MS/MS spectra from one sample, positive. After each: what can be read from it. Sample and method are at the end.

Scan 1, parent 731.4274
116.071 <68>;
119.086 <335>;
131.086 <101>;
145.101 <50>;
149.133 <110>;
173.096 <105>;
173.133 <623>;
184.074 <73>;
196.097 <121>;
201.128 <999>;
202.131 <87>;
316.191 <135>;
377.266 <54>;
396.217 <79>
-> Small ions: 173.133 C13H17+, 145.101 C11H13+, 131.086 C10H11+, 119.086 C9H11+, 116.071 C5H10NO2+. RT = 2789 s

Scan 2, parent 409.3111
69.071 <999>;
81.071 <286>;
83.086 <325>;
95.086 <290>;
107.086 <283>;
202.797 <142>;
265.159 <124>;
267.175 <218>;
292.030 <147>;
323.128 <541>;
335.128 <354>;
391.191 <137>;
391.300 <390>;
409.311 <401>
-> Small ions: 107.086 C8H11+, 95.086 C7H11+, 83.086 C6H11+, 81.071 C6H9+, 69.071 C5H9+. RT = 2790 s

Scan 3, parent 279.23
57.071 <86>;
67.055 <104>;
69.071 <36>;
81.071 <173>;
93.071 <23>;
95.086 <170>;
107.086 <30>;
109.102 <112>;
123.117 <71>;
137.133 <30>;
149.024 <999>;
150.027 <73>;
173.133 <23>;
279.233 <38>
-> Small ions: 67.055 C5H7+, 57.071 C4H9+. RT = 2791 s

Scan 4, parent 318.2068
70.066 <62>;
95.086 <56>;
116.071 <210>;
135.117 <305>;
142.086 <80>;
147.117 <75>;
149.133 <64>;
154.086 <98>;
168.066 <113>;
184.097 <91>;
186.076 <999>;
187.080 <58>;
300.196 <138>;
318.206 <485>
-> Small ions: 147.117 C11H15+, 116.071 C5H10NO2+, 95.086 C7H11+, 70.066 C4H8N+. RT = 2791 s

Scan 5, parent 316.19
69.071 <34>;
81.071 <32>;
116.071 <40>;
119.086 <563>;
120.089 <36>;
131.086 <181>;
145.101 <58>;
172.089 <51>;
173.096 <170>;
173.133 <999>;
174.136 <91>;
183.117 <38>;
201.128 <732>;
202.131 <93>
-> Small ions: 173.133 C13H17+, 145.101 C11H13+, 131.086 C10H11+, 119.086 C9H11+. RT = 2792 s

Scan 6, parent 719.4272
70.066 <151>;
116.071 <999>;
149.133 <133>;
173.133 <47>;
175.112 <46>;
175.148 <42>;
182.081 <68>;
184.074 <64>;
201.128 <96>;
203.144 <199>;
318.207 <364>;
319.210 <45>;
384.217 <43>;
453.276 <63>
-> Small ions: 116.071 C5H10NO2+, 70.066 C4H8N+. Often a marker: 70.066 (proline immonium); isomers are possible. RT = 2794 s

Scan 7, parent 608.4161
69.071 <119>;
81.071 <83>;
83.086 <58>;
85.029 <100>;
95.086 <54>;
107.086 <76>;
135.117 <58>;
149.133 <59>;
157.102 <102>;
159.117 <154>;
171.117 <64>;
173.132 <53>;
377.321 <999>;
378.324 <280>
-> Small ions: 173.132 C13H17+, 171.117 C13H15+, 159.117 C12H15+, 157.102 C12H13+, 107.086 C8H11+, 95.086 C7H11+, 85.029 C4H5O2+, 83.086 C6H11+, 81.071 C6H9+, 69.071 C5H9+. RT = 2796 s

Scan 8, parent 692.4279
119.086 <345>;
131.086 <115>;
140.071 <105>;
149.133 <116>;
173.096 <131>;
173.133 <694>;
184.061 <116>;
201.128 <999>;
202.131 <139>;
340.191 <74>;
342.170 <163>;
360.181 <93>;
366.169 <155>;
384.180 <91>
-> Small ions: 173.133 C13H17+, 131.086 C10H11+, 119.086 C9H11+. RT = 2798 s

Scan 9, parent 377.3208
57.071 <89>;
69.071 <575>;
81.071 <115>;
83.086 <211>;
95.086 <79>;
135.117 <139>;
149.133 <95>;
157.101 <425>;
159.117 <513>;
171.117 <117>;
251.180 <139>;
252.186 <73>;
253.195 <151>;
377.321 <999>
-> Small ions: 159.117 C12H15+, 157.101 C12H13+, 95.086 C7H11+, 83.086 C6H11+, 81.071 C6H9+, 69.071 C5H9+, 57.071 C4H9+. RT = 2798 s

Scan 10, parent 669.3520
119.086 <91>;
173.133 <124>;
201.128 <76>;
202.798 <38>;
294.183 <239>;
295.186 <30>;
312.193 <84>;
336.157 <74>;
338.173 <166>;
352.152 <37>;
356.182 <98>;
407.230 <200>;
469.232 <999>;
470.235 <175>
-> Small ions: 173.133 C13H17+, 119.086 C9H11+. RT = 2799 s

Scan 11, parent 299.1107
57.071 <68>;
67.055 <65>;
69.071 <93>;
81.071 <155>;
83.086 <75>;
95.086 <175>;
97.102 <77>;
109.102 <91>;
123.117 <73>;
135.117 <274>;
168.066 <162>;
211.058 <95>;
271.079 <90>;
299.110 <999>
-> Small ions: 109.102 C8H13+, 97.102 C7H13+, 95.086 C7H11+, 83.086 C6H11+, 81.071 C6H9+, 69.071 C5H9+, 67.055 C5H7+, 57.071 C4H9+. RT = 2801 s

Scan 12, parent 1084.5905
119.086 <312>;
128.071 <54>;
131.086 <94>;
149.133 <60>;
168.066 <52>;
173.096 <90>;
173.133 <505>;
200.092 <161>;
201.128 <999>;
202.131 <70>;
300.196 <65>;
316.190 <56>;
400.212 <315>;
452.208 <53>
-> Small ions: 173.133 C13H17+, 131.086 C10H11+, 119.086 C9H11+. RT = 2802 s

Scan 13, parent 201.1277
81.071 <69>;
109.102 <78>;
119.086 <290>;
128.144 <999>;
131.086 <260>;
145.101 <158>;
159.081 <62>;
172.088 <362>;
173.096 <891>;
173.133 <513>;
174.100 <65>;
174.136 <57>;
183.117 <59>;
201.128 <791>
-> Small ions: 173.133 C13H17+, 145.101 C11H13+, 131.086 C10H11+, 128.144 C8H18N+, 119.086 C9H11+, 109.102 C8H13+, 81.071 C6H9+. RT = 2804 s

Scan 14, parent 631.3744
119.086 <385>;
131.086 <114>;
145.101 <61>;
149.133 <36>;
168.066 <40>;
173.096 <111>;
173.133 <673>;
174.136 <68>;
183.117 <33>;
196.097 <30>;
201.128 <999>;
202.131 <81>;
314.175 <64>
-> Small ions: 173.133 C13H17+, 145.101 C11H13+, 131.086 C10H11+, 119.086 C9H11+. RT = 2804 s

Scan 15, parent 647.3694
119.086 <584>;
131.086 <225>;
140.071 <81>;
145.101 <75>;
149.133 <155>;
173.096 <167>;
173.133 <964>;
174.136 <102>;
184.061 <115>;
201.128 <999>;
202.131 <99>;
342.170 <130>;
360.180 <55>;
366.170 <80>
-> Small ions: 173.133 C13H17+, 145.101 C11H13+, 131.086 C10H11+, 119.086 C9H11+. RT = 2805 s

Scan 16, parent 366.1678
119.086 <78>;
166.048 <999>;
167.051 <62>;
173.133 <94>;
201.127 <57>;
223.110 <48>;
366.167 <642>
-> Small ions: 173.133 C13H17+, 119.086 C9H11+. RT = 2806 s

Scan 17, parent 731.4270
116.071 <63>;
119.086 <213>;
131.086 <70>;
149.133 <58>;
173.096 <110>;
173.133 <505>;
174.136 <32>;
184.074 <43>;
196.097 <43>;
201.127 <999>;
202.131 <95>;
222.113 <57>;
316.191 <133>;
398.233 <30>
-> Small ions: 173.133 C13H17+, 131.086 C10H11+, 119.086 C9H11+, 116.071 C5H10NO2+. RT = 2811 s

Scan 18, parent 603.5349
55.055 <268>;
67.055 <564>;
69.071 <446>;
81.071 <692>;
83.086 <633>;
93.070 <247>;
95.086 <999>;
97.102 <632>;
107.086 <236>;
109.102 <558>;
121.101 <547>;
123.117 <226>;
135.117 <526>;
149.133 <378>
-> Small ions: 123.117 C9H15+, 121.101 C9H13+, 109.102 C8H13+, 107.086 C8H11+, 97.102 C7H13+, 95.086 C7H11+, 93.070 C7H9+, 83.086 C6H11+, 81.071 C6H9+, 69.071 C5H9+, 67.055 C5H7+, 55.055 C4H7+. RT = 2813 s

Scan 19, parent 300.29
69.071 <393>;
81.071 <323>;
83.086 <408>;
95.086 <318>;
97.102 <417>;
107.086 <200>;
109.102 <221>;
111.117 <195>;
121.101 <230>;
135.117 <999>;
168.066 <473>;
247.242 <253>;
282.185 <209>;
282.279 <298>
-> Small ions: 111.117 C8H15+, 97.102 C7H13+, 95.086 C7H11+, 83.086 C6H11+, 81.071 C6H9+, 69.071 C5H9+. RT = 2822 s

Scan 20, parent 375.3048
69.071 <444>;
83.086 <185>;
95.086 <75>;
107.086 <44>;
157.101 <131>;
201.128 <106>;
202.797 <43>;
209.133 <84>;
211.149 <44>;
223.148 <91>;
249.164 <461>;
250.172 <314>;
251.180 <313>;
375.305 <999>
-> Small ions: 157.101 C12H13+, 107.086 C8H11+, 95.086 C7H11+, 83.086 C6H11+, 69.071 C5H9+. RT = 2822 s

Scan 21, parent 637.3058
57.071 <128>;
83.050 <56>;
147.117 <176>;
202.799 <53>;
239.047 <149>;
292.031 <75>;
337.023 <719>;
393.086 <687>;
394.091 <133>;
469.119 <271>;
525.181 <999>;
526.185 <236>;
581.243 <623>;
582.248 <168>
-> Small ions: 147.117 C11H15+, 83.050 C5H7O+, 57.071 C4H9+. RT = 2826 s

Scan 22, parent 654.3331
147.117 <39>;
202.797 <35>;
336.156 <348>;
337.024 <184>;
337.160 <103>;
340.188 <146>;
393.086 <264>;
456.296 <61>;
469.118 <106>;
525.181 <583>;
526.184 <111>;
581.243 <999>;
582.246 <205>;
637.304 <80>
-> No annotation. RT = 2827 s

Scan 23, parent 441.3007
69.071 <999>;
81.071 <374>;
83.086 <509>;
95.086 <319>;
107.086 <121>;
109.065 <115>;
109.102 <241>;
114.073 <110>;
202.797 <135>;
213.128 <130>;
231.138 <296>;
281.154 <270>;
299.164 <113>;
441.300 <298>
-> Small ions: 109.102 C8H13+, 109.065 C7H9O+, 107.086 C8H11+, 95.086 C7H11+, 83.086 C6H11+, 81.071 C6H9+, 69.071 C5H9+. RT = 2829 s

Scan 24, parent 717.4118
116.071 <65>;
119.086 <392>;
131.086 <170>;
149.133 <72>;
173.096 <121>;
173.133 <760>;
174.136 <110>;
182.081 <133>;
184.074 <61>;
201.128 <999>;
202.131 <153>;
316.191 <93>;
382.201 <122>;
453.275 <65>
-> Small ions: 173.133 C13H17+, 131.086 C10H11+, 119.086 C9H11+, 116.071 C5H10NO2+. RT = 2834 s

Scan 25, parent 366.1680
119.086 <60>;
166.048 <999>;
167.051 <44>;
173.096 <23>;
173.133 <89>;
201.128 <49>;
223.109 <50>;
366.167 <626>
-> Small ions: 173.133 C13H17+, 119.086 C9H11+. RT = 2839 s

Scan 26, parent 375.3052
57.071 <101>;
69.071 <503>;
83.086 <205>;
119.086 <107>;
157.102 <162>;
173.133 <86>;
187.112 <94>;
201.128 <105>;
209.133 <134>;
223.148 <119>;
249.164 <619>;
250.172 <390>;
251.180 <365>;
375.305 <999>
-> Small ions: 173.133 C13H17+, 157.102 C12H13+, 119.086 C9H11+, 83.086 C6H11+, 69.071 C5H9+, 57.071 C4H9+. RT = 2843 s

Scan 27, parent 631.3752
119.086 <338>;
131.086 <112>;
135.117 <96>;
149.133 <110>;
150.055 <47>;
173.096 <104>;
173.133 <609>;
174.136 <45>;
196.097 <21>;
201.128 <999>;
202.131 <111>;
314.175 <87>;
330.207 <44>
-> Small ions: 173.133 C13H17+, 131.086 C10H11+, 119.086 C9H11+. RT = 2845 s

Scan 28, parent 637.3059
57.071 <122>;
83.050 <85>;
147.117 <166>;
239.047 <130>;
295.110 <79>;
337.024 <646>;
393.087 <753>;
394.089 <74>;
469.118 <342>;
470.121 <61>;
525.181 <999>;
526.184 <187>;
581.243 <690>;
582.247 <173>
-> Small ions: 147.117 C11H15+, 83.050 C5H7O+, 57.071 C4H9+. RT = 2847 s

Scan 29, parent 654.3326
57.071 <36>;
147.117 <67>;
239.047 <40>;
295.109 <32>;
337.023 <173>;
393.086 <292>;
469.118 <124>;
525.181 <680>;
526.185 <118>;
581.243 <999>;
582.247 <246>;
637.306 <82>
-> Small ions: 147.117 C11H15+. RT = 2847 s

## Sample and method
Source: Aspergillus aculeatus
MS platform: Q Exactive
Study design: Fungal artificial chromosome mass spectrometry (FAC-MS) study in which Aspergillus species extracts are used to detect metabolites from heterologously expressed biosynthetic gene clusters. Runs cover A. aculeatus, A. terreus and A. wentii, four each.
Dataset: FAC-MS A terreus
